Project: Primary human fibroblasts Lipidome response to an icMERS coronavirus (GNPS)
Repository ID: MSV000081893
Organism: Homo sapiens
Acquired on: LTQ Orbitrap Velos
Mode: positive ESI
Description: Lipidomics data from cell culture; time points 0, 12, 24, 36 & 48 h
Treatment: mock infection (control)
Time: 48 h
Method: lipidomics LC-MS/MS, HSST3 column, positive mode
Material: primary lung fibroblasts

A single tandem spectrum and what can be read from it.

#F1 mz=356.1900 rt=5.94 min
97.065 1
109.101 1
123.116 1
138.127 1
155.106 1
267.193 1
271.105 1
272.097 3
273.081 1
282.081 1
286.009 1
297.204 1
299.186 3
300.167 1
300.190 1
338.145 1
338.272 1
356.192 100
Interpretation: Tentative composition C14H30NO9+. This spectrum alone may not be enough to confirm it.
